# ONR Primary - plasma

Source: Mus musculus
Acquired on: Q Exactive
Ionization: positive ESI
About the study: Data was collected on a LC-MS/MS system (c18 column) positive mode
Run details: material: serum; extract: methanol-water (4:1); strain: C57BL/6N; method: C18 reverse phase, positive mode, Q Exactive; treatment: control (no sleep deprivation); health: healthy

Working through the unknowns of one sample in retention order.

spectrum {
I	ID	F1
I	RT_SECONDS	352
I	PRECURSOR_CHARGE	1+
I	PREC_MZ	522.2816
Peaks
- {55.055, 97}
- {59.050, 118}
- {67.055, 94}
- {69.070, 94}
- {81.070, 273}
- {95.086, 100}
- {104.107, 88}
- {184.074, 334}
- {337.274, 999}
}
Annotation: A weak lead: LPS 18:2, C24H44NO9P, [M+H]+. Confidence 0.50.
Peak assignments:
55.055 C4H7+
59.050 C3H7O+
67.055 C5H7+
69.070 C5H9+
81.070 C6H9+
95.086 C7H11+
104.107 C5H14NO+
184.074 C5H15NO4P+
337.274 C21H37O3+

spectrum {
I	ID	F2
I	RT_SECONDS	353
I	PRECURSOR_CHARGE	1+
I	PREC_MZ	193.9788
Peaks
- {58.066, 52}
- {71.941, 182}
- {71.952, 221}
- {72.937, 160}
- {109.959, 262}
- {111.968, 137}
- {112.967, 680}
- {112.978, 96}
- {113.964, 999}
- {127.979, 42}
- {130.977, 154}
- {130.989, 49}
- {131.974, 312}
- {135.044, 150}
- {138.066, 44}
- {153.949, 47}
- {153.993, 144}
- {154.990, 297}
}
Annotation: Likely inorganic or metal-containing ion. Confidence 0.80.

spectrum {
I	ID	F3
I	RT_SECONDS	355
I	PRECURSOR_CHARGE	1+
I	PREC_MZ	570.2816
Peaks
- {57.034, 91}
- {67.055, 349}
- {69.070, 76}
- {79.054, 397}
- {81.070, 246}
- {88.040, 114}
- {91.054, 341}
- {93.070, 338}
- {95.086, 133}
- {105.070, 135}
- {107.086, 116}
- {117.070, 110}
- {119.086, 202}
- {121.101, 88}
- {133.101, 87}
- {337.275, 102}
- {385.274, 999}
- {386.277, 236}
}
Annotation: Probably LPS 22:6, C28H44NO9P, as [M+H]+. Confidence 0.86.
Peak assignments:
57.034 C3H5O+
67.055 C5H7+
69.070 C5H9+
79.054 C6H7+
81.070 C6H9+
88.040 C3H6NO2+
91.054 C7H7+
93.070 C7H9+
95.086 C7H11+
105.070 C8H9+
107.086 C8H11+
117.070 C9H9+
119.086 C9H11+
121.101 C9H13+
133.101 C10H13+
337.275 C21H37O3+
385.274 C25H37O3+

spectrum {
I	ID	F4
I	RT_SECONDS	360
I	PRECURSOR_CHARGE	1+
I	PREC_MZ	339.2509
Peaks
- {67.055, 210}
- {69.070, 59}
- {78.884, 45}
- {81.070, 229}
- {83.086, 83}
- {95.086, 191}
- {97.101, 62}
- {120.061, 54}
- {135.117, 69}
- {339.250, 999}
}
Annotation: Tentative composition C18H36NaO4+. Confidence 0.62.
Peak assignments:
67.055 C5H7+
69.070 C5H9+
81.070 C6H9+
83.086 C6H11+
95.086 C7H11+
97.101 C7H13+
135.117 C10H15+
339.250 C18H36NaO4+ precursor
Chance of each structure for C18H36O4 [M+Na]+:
48% 9,10-Dihydroxystearic acid, CCCCCCCCC(O)C(O)CCCCCCCC(=O)O
52% something else

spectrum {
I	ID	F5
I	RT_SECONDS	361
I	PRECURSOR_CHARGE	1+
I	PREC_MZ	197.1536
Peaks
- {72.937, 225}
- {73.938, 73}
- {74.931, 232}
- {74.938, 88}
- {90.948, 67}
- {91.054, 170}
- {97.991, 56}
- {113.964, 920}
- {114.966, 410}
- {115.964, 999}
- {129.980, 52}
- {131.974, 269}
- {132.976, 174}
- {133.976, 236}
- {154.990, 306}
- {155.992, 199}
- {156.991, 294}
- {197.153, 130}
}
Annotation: Tentative composition C12H21O2+. Much of the strong signal is not assigned to this ion.

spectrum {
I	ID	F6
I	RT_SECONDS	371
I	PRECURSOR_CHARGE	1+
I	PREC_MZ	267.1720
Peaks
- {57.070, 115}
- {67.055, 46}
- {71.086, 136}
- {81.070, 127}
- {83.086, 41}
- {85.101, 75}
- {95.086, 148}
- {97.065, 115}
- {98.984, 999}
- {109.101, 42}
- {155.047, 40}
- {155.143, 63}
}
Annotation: Ion C12H28O4P+, likely [M+H]+ of C12H27O4P; structure open. This scan alone may not settle the call. Confidence 0.92.
Peak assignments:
57.070 C4H9+
67.055 C5H7+
71.086 C5H11+
81.070 C6H9+
83.086 C6H11+
85.101 C6H13+
95.086 C7H11+
97.065 C6H9O+
98.984 H4O4P+
109.101 C8H13+
155.047 C4H12O4P+
155.143 C10H19O+

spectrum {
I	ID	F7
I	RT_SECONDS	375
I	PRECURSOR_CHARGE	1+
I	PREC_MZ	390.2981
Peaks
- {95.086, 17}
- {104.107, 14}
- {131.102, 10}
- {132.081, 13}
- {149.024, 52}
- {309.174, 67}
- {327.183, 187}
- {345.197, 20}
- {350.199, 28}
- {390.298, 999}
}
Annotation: Ion formula C22H41NNaO3+; adduct and structure open. This ion alone may not settle the call.

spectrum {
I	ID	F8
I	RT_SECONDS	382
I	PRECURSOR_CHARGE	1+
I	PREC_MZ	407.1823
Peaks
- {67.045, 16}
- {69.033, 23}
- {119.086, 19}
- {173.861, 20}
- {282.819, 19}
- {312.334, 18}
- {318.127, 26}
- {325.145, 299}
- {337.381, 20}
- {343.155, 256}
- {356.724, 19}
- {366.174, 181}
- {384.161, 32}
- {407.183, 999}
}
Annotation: By mass alone: 119.086 C9H11+, 69.033 C4H5O+.

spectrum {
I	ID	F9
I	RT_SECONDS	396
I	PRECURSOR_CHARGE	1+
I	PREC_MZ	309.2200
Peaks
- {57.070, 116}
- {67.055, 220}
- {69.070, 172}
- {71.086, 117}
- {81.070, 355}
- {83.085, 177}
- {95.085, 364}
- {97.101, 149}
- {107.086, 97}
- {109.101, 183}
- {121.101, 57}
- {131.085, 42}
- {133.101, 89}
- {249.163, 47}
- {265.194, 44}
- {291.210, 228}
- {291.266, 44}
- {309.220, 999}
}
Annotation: Tentative composition C22H29O+. Confidence 0.54.
Peak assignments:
57.070 C4H9+
67.055 C5H7+
69.070 C5H9+
71.086 C5H11+
81.070 C6H9+
83.085 C6H11+
95.085 C7H11+
97.101 C7H13+
107.086 C8H11+
109.101 C8H13+
121.101 C9H13+
131.085 C10H11+
133.101 C10H13+
249.163 C19H21+ (loss of C3H8O)
265.194 C20H25+ (loss of C2H4O)
291.210 C22H27+ (loss of H2O)
309.220 C22H29O+ precursor

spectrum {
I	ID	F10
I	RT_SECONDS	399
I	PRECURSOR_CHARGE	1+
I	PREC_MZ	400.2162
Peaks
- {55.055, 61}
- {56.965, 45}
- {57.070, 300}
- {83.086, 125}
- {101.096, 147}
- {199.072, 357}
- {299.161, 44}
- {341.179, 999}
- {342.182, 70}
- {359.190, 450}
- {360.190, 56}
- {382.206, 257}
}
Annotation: Losses from the precursor: H2O to 382.206. By mass alone: 101.096 C6H13O+, 83.086 C6H11+, 57.070 C4H9+, 55.055 C4H7+.

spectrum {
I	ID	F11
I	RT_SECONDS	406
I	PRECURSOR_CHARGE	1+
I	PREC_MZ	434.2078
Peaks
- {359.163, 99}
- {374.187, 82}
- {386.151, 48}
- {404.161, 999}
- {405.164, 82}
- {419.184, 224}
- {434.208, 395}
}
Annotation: Candidate ion formulas, none certain: C25H28N3O4+ (79% of fragment height). The first would be C25H27N3O4 as [M+H]+. If C25H28N3O4+: main product ions: 404.161 C23H22N3O4+, 386.151 C23H20N3O3+, 374.187 C23H24N3O2+, 359.163 C24H23O3+.

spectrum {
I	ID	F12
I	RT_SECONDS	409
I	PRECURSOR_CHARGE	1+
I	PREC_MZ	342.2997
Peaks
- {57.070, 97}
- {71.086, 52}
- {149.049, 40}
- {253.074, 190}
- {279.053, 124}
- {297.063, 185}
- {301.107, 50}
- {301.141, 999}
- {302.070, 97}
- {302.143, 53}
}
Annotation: Tentative composition C20H40NO3+. This ion alone may not settle the call. Much of the strong signal is not assigned to this ion.

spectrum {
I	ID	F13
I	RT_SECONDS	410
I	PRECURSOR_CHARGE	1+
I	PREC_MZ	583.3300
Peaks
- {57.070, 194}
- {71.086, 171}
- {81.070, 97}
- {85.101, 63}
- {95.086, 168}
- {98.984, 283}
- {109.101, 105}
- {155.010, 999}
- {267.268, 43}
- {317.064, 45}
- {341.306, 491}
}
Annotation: Candidate ion formulas, none certain: C25H52NaO13+ (92% of fragment height). By mass alone: 109.101 C8H13+, 95.086 C7H11+, 85.101 C6H13+, 81.070 C6H9+, 71.086 C5H11+, 57.070 C4H9+.

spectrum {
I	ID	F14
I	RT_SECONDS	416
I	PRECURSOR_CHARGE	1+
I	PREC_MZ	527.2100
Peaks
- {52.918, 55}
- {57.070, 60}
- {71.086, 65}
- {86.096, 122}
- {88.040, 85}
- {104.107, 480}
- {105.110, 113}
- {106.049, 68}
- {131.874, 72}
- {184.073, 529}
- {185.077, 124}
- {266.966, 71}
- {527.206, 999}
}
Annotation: By mass alone: 106.049 C3H8NO3+, 104.107 C5H14NO+, 88.040 C3H6NO2+, 86.096 C5H12N+, 71.086 C5H11+, 57.070 C4H9+.

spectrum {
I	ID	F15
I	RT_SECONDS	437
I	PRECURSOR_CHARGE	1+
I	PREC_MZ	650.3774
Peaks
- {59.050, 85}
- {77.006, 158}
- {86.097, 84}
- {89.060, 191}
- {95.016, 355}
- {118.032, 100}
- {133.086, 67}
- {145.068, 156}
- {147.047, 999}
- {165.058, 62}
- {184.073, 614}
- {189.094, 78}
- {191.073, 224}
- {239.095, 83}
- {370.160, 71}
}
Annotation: By mass alone: 133.086 C6H13O3+, 89.060 C4H9O2+, 86.097 C5H12N+, 59.050 C3H7O+.

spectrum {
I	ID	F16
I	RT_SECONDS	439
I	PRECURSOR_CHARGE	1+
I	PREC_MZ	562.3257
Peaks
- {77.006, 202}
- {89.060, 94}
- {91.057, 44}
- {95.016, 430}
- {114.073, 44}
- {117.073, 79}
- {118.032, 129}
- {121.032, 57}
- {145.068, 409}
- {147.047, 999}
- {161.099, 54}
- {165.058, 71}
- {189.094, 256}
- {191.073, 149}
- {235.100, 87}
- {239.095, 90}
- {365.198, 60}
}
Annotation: Candidate ion formulas, none certain: C24H52NO11S+ (88% of fragment height). By mass alone: 89.060 C4H9O2+.

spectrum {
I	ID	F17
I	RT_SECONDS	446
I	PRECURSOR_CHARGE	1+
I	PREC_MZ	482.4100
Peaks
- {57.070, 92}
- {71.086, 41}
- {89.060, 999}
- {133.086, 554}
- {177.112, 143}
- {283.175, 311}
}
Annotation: By mass alone: 133.086 C6H13O3+, 89.060 C4H9O2+, 57.070 C4H9+.

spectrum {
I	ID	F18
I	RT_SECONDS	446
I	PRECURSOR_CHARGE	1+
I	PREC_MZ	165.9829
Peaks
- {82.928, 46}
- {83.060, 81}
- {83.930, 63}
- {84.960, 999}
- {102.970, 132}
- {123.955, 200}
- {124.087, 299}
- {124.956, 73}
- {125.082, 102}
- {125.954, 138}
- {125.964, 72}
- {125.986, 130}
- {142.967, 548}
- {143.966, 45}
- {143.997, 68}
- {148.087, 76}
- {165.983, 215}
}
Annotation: Unassigned.

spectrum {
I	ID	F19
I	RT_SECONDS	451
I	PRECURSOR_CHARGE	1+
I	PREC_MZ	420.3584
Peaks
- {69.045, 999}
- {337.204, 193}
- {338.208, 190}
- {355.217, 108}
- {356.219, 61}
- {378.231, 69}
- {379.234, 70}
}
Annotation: Candidate ion formulas, none certain: C25H46N3O2+ (46% of fragment height). By mass alone: 69.045 C3H5N2+.

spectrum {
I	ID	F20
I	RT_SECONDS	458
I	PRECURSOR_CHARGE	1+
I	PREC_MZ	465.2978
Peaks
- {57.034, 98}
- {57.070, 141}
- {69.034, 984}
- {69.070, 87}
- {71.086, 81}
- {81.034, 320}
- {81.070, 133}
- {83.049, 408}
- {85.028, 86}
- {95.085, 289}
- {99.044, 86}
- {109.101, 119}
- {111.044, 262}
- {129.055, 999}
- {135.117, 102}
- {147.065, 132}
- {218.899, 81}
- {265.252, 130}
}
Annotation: Candidate ion formulas, none certain: C23H46O7P+ (97% of fragment height); C30H41O4+ (97% of fragment height). The first would be C23H45O7P as [M+H]+. If C23H46O7P+: fragment formulas: 265.252 C18H33O+, 147.065 C6H11O4+, 135.117 C10H15+, 129.055 C6H9O3+, 111.044 C6H7O2+, 109.101 C8H13+, 99.044 C5H7O2+, 95.085 C7H11+, 85.028 C4H5O2+, 83.049 C5H7O+, 81.070 C6H9+, 81.034 C5H5O+, 71.086 C5H11+, 69.070 C5H9+, 69.034 C4H5O+, 57.070 C4H9+, 57.034 C3H5O+.

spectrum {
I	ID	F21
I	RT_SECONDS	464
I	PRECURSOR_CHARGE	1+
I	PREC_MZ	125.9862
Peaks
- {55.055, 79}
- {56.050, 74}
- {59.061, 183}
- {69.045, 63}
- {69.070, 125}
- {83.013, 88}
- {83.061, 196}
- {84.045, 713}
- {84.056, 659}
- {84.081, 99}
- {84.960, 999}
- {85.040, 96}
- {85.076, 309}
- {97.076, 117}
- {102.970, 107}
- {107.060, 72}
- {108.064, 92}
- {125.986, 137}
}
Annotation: Unknown.

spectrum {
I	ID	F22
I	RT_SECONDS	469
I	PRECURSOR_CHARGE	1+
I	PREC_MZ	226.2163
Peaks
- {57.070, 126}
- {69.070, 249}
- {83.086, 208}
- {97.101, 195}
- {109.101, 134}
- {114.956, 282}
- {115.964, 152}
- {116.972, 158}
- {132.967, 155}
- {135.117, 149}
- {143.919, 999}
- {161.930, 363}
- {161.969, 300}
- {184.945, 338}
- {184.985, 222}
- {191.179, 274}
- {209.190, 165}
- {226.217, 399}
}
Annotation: Tentative composition C14H28NO+. This scan alone may not settle the call. Much of the strong signal is not assigned to this ion.

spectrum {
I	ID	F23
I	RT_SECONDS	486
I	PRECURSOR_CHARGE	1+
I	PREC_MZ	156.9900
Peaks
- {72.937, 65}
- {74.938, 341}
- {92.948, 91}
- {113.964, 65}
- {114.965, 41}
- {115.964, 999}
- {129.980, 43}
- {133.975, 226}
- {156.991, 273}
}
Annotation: Likely inorganic or metal-containing ion. Confidence 0.80.

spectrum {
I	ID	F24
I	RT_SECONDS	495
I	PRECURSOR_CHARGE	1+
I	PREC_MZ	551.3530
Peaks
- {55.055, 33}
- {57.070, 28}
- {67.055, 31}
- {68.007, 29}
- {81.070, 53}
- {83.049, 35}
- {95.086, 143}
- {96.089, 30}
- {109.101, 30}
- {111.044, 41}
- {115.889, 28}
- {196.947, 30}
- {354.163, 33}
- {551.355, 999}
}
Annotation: Candidate ion formulas, none certain: C38H47O3+ (73% of fragment height). By mass alone: 111.044 C6H7O2+, 109.101 C8H13+, 95.086 C7H11+, 83.049 C5H7O+, 81.070 C6H9+, 67.055 C5H7+, 57.070 C4H9+, 55.055 C4H7+.

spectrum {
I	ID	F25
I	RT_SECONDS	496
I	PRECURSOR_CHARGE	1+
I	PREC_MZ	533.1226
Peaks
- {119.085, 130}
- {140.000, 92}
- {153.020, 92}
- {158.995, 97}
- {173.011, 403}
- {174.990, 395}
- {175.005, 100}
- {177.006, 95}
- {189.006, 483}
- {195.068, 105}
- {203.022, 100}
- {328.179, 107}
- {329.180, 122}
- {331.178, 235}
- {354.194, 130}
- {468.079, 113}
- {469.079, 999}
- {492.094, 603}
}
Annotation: By mass alone: 119.085 C9H11+.
